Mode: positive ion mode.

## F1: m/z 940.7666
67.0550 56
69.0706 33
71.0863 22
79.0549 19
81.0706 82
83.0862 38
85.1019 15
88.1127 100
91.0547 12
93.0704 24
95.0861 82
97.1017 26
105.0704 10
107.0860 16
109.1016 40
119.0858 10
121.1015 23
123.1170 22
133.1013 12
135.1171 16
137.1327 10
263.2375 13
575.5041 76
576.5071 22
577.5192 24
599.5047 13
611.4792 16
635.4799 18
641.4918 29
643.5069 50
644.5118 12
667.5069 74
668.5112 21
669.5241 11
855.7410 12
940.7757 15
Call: By mass alone: 137.1327 C10H17+, 135.1171 C10H15+, 133.1013 C10H13+, 123.1170 C9H15+, 121.1015 C9H13+, 119.0858 C9H11+, 109.1016 C8H13+, 107.0860 C8H11+, 105.0704 C8H9+, 97.1017 C7H13+, 95.0861 C7H11+, 93.0704 C7H9+, 91.0547 C7H7+, 88.1127 C5H14N+, 85.1019 C6H13+, 83.0862 C6H11+, 81.0706 C6H9+, 79.0549 C6H7+, 71.0863 C5H11+, 69.0706 C5H9+, 67.0550 C5H7+. RT = 949 s

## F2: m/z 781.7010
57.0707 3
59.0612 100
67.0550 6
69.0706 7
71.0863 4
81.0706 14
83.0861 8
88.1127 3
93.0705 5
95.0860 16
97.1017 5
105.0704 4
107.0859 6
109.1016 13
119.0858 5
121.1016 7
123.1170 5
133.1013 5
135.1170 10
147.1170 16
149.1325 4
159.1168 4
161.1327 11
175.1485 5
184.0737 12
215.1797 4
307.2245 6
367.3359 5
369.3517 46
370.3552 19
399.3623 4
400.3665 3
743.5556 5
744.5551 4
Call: By mass alone: 161.1327 C12H17+, 147.1170 C11H15+, 135.1170 C10H15+, 123.1170 C9H15+, 121.1016 C9H13+, 109.1016 C8H13+, 107.0859 C8H11+, 95.0860 C7H11+, 93.0705 C7H9+, 83.0861 C6H11+, 81.0706 C6H9+, 69.0706 C5H9+, 67.0550 C5H7+, 59.0612 C2H7N2+. RT = 949 s

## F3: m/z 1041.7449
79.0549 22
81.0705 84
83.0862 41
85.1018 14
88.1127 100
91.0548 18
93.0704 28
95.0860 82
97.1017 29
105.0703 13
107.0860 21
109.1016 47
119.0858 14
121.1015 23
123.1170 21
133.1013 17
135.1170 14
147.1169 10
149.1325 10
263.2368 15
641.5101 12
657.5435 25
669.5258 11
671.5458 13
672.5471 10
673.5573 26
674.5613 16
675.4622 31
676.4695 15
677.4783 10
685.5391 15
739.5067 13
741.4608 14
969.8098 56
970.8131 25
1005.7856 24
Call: By mass alone: 147.1169 C11H15+, 135.1170 C10H15+, 133.1013 C10H13+, 123.1170 C9H15+, 121.1015 C9H13+, 119.0858 C9H11+, 109.1016 C8H13+, 107.0860 C8H11+, 105.0703 C8H9+, 97.1017 C7H13+, 95.0860 C7H11+, 93.0704 C7H9+, 91.0548 C7H7+, 88.1127 C5H14N+, 85.1018 C6H13+, 83.0862 C6H11+, 81.0705 C6H9+, 79.0549 C6H7+. RT = 950 s

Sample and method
Sample origin: Homo sapiens
MS platform: Q-Exactive
Study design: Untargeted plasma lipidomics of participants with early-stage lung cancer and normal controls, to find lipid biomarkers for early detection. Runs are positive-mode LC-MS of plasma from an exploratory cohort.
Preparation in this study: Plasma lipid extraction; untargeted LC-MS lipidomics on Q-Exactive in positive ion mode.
Method: positive mode LC-MS, Q-Exactive
Material: plasma
Clinical group: early-stage lung cancer
Data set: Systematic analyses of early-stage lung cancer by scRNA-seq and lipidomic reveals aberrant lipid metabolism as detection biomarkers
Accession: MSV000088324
